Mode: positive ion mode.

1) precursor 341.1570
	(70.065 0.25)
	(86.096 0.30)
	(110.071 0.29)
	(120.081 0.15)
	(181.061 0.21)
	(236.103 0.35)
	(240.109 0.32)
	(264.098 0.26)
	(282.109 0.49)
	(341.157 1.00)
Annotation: By mass alone: 120.081 C8H10N+, 110.071 C5H8N3+, 86.096 C5H12N+, 70.065 C4H8N+. Commonly read as 120.081 (phenylalanine immonium), 110.071 (histidine immonium), 86.096 (leucine or isoleucine immonium), though other structures fit. Candidate ion formulas, none certain: C13H21N6O5+ (97% of fragment height). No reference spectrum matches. Retention time: 0.7 min.

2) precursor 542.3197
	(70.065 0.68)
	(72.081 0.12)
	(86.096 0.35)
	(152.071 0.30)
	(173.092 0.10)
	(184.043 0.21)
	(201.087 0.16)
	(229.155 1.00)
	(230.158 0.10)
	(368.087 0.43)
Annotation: Ion C25H44N5O8+, likely [M+H]+ of C25H43N5O8; structure open. Retention time: 2.9 min.
Peak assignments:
229.155 C11H21N2O3+
201.087 C8H13N2O4+
173.092 C7H13N2O3+
152.071 C8H10NO2+
86.096 C5H12N+
72.081 C4H10N+
70.065 C4H8N+

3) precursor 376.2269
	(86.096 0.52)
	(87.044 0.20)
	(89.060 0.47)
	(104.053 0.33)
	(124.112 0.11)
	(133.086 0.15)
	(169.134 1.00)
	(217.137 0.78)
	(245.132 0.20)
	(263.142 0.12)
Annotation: Tentatively Met-Leu-Leu, CSCCC(N)C(=O)NC(CC(C)C)C(=O)NC(CC(C)C)C(=O)O or a related isomer (C17H33N3O4S, [M+H]+). Retention time: 2.9 min.
Peak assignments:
263.142 C11H23N2O3S+
245.132 C11H21N2O2S+
217.137 C10H21N2OS+
169.134 C9H17N2O+
124.112 C8H14N+
104.053 C4H10NS+
87.044 C4H7O2+
86.096 C5H12N+

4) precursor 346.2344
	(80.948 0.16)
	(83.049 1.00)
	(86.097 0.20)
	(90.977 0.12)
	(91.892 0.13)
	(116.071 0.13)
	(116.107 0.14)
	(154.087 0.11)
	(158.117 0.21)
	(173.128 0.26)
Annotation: By mass alone: 173.128 C8H17N2O2+, 158.117 C8H16NO2+, 154.087 C8H12NO2+, 116.107 C6H14NO+, 116.071 C5H10NO2+, 86.097 C5H12N+, 83.049 C5H7O+. Commonly read as 86.097 (leucine or isoleucine immonium), though other structures fit. Formula: undetermined. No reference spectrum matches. Retention time: 3.0 min.

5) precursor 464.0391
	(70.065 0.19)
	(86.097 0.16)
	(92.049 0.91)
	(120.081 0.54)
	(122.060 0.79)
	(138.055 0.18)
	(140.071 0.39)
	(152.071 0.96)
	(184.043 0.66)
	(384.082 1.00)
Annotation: Mass differences fit SO3 to 384.082. By mass alone: 152.071 C8H10NO2+, 140.071 C7H10NO2+, 138.055 C7H8NO2+, 122.060 C7H8NO+, 120.081 C8H10N+, 92.049 C6H6N+, 86.097 C5H12N+, 70.065 C4H8N+. Commonly read as 120.081 (phenylalanine immonium), 86.097 (leucine or isoleucine immonium), 70.065 (proline immonium), though other structures fit. Candidate ion formulas, none certain: C18H14N3O10S+ (80% of fragment height). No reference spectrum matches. Retention time: 3.0 min.

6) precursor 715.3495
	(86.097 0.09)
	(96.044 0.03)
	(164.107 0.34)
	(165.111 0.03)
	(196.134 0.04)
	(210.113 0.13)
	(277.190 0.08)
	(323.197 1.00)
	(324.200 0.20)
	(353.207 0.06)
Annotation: By mass alone: 164.107 C10H14NO+, 86.097 C5H12N+. Formula: undetermined. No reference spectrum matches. Retention time: 1.9 min.

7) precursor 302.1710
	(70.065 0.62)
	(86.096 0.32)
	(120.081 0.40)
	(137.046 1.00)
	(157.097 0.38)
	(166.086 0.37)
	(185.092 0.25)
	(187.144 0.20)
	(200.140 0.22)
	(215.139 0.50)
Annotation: Ion C13H24N3O5+, likely [M+H]+ of C13H23N3O5; structure open. Retention time: 0.5 min.
Peak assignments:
215.139 C10H19N2O3+
200.140 C9H18N3O2+
187.144 C9H19N2O2+
185.092 C8H13N2O3+
166.086 C9H12NO2+
157.097 C7H13N2O2+
120.081 C8H10N+
86.096 C5H12N+
70.065 C4H8N+
Chance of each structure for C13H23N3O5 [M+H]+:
0.09 Ser-Pro-Val, CC(C)C(NC(=O)C1CCCN1C(=O)C(N)CO)C(=O)O
0.05 Pro-Ser-Val, CC(C)C(NC(=O)C(CO)NC(=O)C1CCCN1)C(=O)O
0.86 other

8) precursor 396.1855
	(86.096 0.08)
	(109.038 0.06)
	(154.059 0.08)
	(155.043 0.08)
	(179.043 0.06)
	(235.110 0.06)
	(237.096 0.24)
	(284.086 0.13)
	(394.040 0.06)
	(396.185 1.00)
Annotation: Best ion formula, uncertain: C15H27N5NaO6+. Retention time: 0.9 min.
Peak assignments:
396.185 precursor
284.086 C9H15N3NaO6+
237.096 C8H14N4NaO3+
179.043 C6H8N2NaO3+
155.043 C4H8N2NaO3+
154.059 C4H9N3NaO2+
109.038 C3H6N2NaO+
86.096 C5H12N+

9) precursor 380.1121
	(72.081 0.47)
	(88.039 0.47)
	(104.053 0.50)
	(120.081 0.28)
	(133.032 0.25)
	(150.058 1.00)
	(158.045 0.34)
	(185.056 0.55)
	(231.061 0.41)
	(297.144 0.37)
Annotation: Tentatively Met-Asp-Asp, CSCCC(N)C(=O)NC(CC(=O)O)C(=O)NC(CC(=O)O)C(=O)O or a related isomer (C13H21N3O8S, [M+H]+). Retention time: 0.5 min.
Peak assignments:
231.061 C8H11N2O6+
185.056 C7H9N2O4+
158.045 C6H8NO4+
150.058 C5H12NO2S+
133.032 C5H9O2S+
120.081 C8H10N+
104.053 C4H10NS+
88.039 C3H6NO2+
72.081 C4H10N+

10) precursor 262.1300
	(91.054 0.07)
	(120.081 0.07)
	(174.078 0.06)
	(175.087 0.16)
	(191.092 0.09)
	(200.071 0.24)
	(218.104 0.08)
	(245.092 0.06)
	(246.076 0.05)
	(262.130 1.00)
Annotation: Best ion formula, uncertain: C12H16N5O2+. A better scan would help confirm this. Retention time: 0.9 min.
Peak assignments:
262.130 precursor
218.104 C10H12N5O+
191.092 C9H11N4O+
175.087 C10H11N2O+
174.078 C8H8N5+
120.081 C8H10N+
91.054 C7H7+

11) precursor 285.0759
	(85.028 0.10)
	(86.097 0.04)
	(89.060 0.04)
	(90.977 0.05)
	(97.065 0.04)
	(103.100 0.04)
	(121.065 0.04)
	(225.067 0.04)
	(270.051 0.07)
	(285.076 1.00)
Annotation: By mass alone: 121.065 C8H9O+, 97.065 C6H9O+, 89.060 C4H9O2+, 86.097 C5H12N+, 85.028 C4H5O2+. Commonly read as 89.060 (polyethylene glycol unit), 86.097 (leucine or isoleucine immonium), though other structures fit. Formula: undetermined. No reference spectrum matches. Retention time: 3.1 min.

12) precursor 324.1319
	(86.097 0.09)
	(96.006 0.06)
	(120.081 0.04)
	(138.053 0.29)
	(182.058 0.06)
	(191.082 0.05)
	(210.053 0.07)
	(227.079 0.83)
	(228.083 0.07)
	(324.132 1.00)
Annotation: Tentatively prolyltryptophan, O=C(O)C(Cc1c[nH]c2ccccc12)NC(=O)C1CCCN1 or a related isomer (C16H19N3O3, [M+Na]+). Class: Carboxylic acids and derivatives. Retention time: 2.5 min.
Peak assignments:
324.132 precursor
227.079 C11H12N2NaO2+
210.053 C11H9NNaO2+
191.082 C10H11N2O2+
182.058 C10H9NNaO+
138.053 C5H9NNaO2+
120.081 C8H10N+
96.006 C2H3NNaO2+
86.097 C5H12N+
Chance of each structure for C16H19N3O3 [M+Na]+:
0.56 prolyltryptophan, O=C(O)C(Cc1c[nH]c2ccccc12)NC(=O)C1CCCN1
0.44 other

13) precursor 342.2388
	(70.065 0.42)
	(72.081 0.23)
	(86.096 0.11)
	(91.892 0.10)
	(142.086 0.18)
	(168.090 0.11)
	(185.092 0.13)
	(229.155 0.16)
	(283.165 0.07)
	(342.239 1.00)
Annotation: Tentatively diprotin A, CCC(C)C(N)C(=O)N1CCCC1C(=O)NC(C(=O)O)C(C)CC or a related isomer (C17H31N3O4, [M+H]+). Retention time: 1.8 min.
Peak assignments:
342.239 precursor
283.165 C14H23N2O4+
229.155 C11H21N2O3+
185.092 C8H13N2O3+
168.090 C8H12N2O2+•
142.086 C7H12NO2+
86.096 C5H12N+
72.081 C4H10N+
70.065 C4H8N+

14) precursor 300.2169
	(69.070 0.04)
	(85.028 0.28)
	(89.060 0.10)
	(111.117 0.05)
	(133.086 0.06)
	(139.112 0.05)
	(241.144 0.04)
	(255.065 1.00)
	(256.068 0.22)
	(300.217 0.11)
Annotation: Ion formula C16H30NO4+; adduct and structure open. A better scan would help confirm this. Some main peaks are unassigned, so the spectrum may be mixed. Retention time: 3.4 min.

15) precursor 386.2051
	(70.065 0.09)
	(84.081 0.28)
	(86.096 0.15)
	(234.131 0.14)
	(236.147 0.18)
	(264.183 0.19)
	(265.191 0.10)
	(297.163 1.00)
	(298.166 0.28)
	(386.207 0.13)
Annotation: Ion formula C19H29N3NaO4+; adduct and structure open. Another ion of the same compound would help confirm this. Retention time: 2.9 min.

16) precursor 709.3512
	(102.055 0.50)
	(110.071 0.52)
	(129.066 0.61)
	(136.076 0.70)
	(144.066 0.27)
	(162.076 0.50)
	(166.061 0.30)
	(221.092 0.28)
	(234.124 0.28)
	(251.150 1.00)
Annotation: By mass alone: 144.066 C6H10NO3+, 136.076 C8H10NO+, 129.066 C5H9N2O2+, 110.071 C5H8N3+, 102.055 C4H8NO2+. Commonly read as 136.076 (tyrosine immonium), 110.071 (histidine immonium), though other structures fit. Formula: undetermined. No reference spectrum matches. Retention time: 2.1 min.

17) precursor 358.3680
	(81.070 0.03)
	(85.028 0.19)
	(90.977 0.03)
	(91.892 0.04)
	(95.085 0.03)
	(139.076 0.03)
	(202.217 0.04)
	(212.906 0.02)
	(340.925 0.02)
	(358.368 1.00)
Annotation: Ion formula C22H48NO2+; adduct and structure open. Retention time: 3.7 min.

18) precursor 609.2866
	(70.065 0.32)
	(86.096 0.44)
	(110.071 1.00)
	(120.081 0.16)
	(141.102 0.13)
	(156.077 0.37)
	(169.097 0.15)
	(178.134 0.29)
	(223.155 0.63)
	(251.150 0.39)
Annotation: By mass alone: 169.097 C8H13N2O2+, 156.077 C6H10N3O2+, 141.102 C7H13N2O+, 120.081 C8H10N+, 110.071 C5H8N3+, 86.096 C5H12N+, 70.065 C4H8N+. Commonly read as 120.081 (phenylalanine immonium), 110.071 (histidine immonium), 86.096 (leucine or isoleucine immonium), though other structures fit. Formula: undetermined. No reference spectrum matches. Retention time: 2.5 min.

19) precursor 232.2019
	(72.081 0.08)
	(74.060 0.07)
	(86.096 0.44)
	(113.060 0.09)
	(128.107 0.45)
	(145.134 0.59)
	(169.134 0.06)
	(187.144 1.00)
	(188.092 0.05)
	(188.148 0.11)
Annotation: Ion C11H26N3O2+, likely [M+NH4]+ of C11H22N2O2; structure open. Class: Carboxylic acids and derivatives. Retention time: 0.8 min.
Peak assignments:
187.144 C9H19N2O2+
169.134 C9H17N2O+
145.134 C7H17N2O+
128.107 C7H14NO+
113.060 C6H9O2+
86.096 C5H12N+
74.060 C3H8NO+
72.081 C4H10N+

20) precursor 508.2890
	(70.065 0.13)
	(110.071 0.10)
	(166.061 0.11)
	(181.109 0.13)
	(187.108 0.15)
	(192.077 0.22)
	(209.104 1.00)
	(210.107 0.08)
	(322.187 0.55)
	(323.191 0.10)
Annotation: Ion C23H38N7O6+, likely [M+H]+ of C23H37N7O6; structure open. Class: Polypeptides. Retention time: 1.0 min.
Peak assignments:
322.187 C15H24N5O3+
209.104 C9H13N4O2+
192.077 C9H10N3O2+
187.108 C8H15N2O3+
181.109 C8H13N4O+
166.061 C7H8N3O2+
110.071 C5H8N3+
70.065 C4H8N+

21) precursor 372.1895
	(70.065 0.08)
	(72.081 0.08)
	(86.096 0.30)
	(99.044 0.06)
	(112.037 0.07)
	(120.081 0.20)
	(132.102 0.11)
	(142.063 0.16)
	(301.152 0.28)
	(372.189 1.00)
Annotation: Tentatively Phe-Ile-Ala, CCC(C)C(NC(=O)C(N)Cc1ccccc1)C(=O)NC(C)C(=O)O or a related isomer (C18H27N3O4, [M+Na]+). Class: Polypeptides. Another ion of the same compound would help confirm this. Retention time: 2.4 min.
Peak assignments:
372.189 precursor
301.152 C15H22N2NaO3+
142.063 C8H9NNa+
132.102 C6H14NO2+
120.081 C8H10N+
112.037 C3H7NNaO2+
99.044 C5H7O2+
86.096 C5H12N+
72.081 C4H10N+
70.065 C4H8N+

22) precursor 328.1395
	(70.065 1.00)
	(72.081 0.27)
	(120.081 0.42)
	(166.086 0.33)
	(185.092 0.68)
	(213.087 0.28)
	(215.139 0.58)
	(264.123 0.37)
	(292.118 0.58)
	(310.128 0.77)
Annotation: Ion C15H22NO7+, likely [M+H]+ of C15H21NO7; structure open. Retention time: 0.5 min.
Peak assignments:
310.128 C15H20NO6+
292.118 C15H18NO5+
264.123 C14H18NO4+
166.086 C9H12NO2+
120.081 C8H10N+
72.081 C4H10N+
70.065 C4H8N+
Chance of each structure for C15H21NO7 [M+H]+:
0.15 O=CC(NC(Cc1ccccc1)C(=O)O)C(O)C(O)C(O)CO
0.85 other

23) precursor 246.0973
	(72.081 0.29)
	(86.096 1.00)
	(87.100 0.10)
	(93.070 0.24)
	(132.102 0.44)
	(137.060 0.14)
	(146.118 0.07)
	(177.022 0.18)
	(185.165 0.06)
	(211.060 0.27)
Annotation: Ion C10H16NO6+, likely [M+H]+ of C10H15NO6; structure open. A better scan would help confirm this. Retention time: 2.6 min.
Peak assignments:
211.060 C10H11O5+
146.118 C7H16NO2+
137.060 C8H9O2+
132.102 C6H14NO2+
93.070 C7H9+
86.096 C5H12N+
72.081 C4H10N+
Chance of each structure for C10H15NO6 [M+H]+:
0.11 CC(C)C(NC(=O)C(=O)CCC(=O)O)C(=O)O (in silico)
0.04 2-formamido-3-oxo-2-propan-2-ylhexanedioic acid, CC(C)C(NC=O)(C(=O)O)C(=O)CCC(=O)O
0.85 other

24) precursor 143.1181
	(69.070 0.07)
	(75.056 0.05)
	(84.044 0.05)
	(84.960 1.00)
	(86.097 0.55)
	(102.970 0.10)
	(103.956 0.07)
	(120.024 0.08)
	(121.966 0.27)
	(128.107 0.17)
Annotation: Best ion formula, uncertain: C7H15N2O+. Possibly formed in the source. Some main peaks are unassigned, so the spectrum may be mixed. Retention time: 0.6 min.

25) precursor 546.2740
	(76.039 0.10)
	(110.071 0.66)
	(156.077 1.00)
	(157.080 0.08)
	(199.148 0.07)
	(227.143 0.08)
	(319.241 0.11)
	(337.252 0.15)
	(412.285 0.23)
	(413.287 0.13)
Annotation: By mass alone: 156.077 C6H10N3O2+, 110.071 C5H8N3+, 76.039 C2H6NO2+. Commonly read as 110.071 (histidine immonium), though other structures fit. Formula: undetermined. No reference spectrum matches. Retention time: 3.5 min.

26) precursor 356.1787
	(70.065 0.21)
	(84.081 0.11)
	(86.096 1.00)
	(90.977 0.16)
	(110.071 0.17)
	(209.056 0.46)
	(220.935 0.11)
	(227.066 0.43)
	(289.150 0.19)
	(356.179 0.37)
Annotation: Ion C14H27N3NaO6+, likely [M+Na]+ of C14H27N3O6; structure open. Another ion of the same compound would help confirm this. Retention time: 2.3 min.
Peak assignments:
356.179 precursor
110.071 C5H8N3+
86.096 C5H12N+
84.081 C5H10N+
70.065 C4H8N+

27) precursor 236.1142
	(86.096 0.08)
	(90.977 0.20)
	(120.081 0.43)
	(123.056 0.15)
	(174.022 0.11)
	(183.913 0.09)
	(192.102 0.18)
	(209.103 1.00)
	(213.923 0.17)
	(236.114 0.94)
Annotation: Ion C10H14N5O2+, likely [M+H]+ of C10H13N5O2; structure open. A better scan would help confirm this. Retention time: 0.8 min.
Peak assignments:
236.114 precursor
209.103 C9H13N4O2+
123.056 C6H7N2O+
120.081 C8H10N+

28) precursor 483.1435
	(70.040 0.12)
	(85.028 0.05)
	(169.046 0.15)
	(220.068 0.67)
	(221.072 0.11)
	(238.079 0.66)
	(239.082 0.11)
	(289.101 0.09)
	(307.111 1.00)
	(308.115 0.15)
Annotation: Tentatively O=C(O)C1OC(OC(Cn2cncn2)(Cn2cncn2)c2ccc(F)cc2F)C(O)C(O)C1O or a related isomer (C19H20F2N6O7, [M+H]+). Class: Organooxygen compounds. Retention time: 1.7 min.
Peak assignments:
307.111 C13H13F2N6O+
289.101 C13H11F2N6+
85.028 C4H5O2+
Chance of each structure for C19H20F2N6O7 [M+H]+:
0.68 O=C(O)C1OC(OC(Cn2cncn2)(Cn2cncn2)c2ccc(F)cc2F)C(O)C(O)C1O
0.32 other

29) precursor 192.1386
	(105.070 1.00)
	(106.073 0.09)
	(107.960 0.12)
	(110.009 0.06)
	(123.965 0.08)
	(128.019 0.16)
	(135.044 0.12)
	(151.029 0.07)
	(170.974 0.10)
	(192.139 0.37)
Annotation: Best ion formula, uncertain: C12H18NO+. The call may need more than this one scan. Retention time: 1.7 min.
Peak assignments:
192.139 precursor
105.070 C8H9+

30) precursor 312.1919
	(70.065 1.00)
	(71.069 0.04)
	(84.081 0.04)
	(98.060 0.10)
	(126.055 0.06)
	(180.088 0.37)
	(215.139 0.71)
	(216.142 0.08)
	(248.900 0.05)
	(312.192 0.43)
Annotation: Tentatively Pro-Pro-Val, CC(C)C(NC(=O)C1CCCN1C(=O)C1CCCN1)C(=O)O or a related isomer (C15H25N3O4, [M+H]+). Class: Polypeptides. Retention time: 0.7 min.
Peak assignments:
312.192 precursor
215.139 C10H19N2O3+
126.055 C6H8NO2+
98.060 C5H8NO+
84.081 C5H10N+
70.065 C4H8N+
Chance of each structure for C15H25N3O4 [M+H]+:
0.68 Pro-Pro-Val, CC(C)C(NC(=O)C1CCCN1C(=O)C1CCCN1)C(=O)O
0.32 other

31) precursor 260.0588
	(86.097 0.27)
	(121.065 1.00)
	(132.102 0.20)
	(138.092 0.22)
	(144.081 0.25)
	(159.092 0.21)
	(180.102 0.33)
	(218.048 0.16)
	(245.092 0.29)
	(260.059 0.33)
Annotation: [M+H]+ of C10H13NO5S, probably [4-(2-acetamidoethyl)phenyl] hydrogen sulfate, CC(=O)NCCc1ccc(OS(=O)(=O)O)cc1. Class: Organic sulfuric acids and derivatives. Retention time: 1.3 min.
Peak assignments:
260.059 precursor
218.048 C8H12NO4S+
180.102 C10H14NO2+ (*Oc1ccc(CCNC(C)=O)cc1)
138.092 C8H12NO+
121.065 C8H9O+
Chance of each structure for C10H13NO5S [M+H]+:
0.71 [4-(2-acetamidoethyl)phenyl] hydrogen sulfate, CC(=O)NCCc1ccc(OS(=O)(=O)O)cc1
0.29 other

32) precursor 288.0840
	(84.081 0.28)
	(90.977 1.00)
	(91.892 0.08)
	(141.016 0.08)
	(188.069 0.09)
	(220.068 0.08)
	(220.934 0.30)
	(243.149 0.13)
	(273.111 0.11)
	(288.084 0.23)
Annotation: Best ion formula, uncertain: C13H15NNaO5+. Another ion of the same compound would help confirm this. Some main peaks are unassigned, so the spectrum may be mixed. Retention time: 2.7 min.

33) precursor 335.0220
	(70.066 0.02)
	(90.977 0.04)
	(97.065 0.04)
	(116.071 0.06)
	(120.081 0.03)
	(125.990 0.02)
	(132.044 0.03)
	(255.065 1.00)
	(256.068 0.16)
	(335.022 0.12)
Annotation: Mass differences fit SO3 to 255.065. By mass alone: 116.071 C5H10NO2+. Candidate ion formulas, none certain: C15H11O7S+ (33% of fragment height). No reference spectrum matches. Retention time: 3.1 min.

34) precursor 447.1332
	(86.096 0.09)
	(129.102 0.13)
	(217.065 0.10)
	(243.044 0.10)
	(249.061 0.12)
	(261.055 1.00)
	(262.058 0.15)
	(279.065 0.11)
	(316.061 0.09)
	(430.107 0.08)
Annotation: Candidate ion formulas, none certain: C20H23N4O6S+ (75% of fragment height). The first would be C20H22N4O6S as [M+H]+. Assuming C20H23N4O6S+: peaks explained: 430.107 C20H20N3O6S+, 129.102 C6H13N2O+, 86.096 C5H12N+. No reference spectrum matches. Retention time: 1.1 min.

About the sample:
Organism or sample type: Homo sapiens
Instrument: Q Exactive
Preparation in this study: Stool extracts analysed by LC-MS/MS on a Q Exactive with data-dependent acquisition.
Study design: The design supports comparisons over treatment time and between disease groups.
Time: week 0
Material: feces
Clinical group: inflammatory bowel disease
Dataset: Untargeted Metabolomics Samples UCSD
Tags: untargeted metabolomics, LCMS
MassIVE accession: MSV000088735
